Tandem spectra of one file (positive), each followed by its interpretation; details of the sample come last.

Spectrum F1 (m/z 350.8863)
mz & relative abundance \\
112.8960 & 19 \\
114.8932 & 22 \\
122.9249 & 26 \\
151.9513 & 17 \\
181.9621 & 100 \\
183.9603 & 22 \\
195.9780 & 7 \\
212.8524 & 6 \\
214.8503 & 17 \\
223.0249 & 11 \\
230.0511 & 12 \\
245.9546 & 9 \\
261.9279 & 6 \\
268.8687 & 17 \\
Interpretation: Reads as inorganic or metal-containing ion. Confidence 0.80. Retention time: 15 s.

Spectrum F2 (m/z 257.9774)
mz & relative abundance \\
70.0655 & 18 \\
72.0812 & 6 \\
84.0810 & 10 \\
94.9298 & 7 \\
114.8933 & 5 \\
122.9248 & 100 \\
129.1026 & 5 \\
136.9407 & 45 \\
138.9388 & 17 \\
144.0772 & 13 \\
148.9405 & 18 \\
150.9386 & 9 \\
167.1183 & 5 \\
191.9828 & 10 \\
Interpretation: Reads as inorganic or metal-containing ion. This scan alone may not settle the call. Confidence 0.78. Retention time: 15 s.

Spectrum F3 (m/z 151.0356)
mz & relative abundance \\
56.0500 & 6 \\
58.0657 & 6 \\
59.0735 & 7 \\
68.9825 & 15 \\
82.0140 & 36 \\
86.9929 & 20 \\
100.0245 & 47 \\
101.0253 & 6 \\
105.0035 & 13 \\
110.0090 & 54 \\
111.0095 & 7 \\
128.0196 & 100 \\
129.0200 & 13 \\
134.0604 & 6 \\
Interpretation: Reads as magnesium adduct ion (MgC5H7N2O2+). Confidence 0.79. Retention time: 15 s.

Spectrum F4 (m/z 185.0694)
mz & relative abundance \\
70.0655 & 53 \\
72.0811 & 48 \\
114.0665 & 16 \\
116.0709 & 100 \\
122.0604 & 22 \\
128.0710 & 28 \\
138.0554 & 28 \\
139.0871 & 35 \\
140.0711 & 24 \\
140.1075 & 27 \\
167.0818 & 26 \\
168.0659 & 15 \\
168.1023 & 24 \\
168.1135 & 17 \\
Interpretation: Fragments with one fitting formula: 168.0659 C8H10NO3+, 140.0711 C7H10NO2+, 138.0554 C7H8NO2+, 128.0710 C6H10NO2+, 122.0604 C7H8NO+, 116.0709 C5H10NO2+, 72.0811 C4H10N+, 70.0655 C4H8N+. Formula: undetermined. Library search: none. Retention time: 16 s.

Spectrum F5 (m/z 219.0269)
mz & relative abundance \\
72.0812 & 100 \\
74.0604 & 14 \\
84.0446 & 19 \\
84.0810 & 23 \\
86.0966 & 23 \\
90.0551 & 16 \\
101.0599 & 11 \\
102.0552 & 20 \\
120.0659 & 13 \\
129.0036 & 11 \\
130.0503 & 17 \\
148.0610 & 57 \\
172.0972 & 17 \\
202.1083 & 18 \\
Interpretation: Fragments with one fitting formula: 130.0503 C5H8NO3+, 102.0552 C4H8NO2+, 90.0551 C3H8NO2+, 84.0446 C4H6NO+, 74.0604 C3H8NO+. Formula: undetermined. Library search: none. Retention time: 16 s.

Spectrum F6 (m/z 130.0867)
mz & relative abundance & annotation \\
70.0655 & 12 & C4H8N+ (loss of C2H4O2) \\
72.0811 & 3 &  \\
84.0446 & 32 & C4H6NO+ (loss of C2H6O) \\
84.0810 & 100 & C5H10N+ (loss of CH2O2) \\
85.0843 & 6 &  \\
86.0966 & 15 & C5H12N+ (loss of CO2) \\
114.0916 & 6 &  \\
130.0867 & 48 & C6H12NO2+ (precursor) \\
Interpretation: [M+H]+ of C6H11NO2; best candidate, uncertain: Pipecolic acid, O=C(O)C1CCCCN1. Class: Carboxylic acids and derivatives. Confidence 0.68. Retention time: 17 s.
Candidates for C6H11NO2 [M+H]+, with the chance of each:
- Pipecolic acid, O=C(O)C1CCCCN1: 68%
- something else: 32%

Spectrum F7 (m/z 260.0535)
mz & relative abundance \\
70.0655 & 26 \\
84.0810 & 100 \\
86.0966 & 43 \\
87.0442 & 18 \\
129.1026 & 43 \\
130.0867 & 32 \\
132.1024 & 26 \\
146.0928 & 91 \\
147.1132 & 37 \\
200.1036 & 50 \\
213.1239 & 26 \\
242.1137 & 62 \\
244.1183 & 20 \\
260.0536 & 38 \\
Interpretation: Best ion formula, uncertain: C6H15NO8P+. This spectrum alone may not be enough to confirm it. Retention time: 17 s.

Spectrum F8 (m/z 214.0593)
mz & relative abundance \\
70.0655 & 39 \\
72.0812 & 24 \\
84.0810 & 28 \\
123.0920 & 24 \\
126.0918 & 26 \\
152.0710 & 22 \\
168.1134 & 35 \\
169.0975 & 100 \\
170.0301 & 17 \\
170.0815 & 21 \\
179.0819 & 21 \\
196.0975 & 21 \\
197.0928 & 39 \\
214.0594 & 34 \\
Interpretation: Best ion formula, uncertain: C6H13KN3O3+. This scan alone may not settle the call. Retention time: 18 s.

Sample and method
Species: Homo sapiens
Acquired on: Q Exactive
Material form: lyophilized
Material: feces
Extract: methanol-water (1:1)
Method: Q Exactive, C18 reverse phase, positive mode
Treatment: vegan diet
Project: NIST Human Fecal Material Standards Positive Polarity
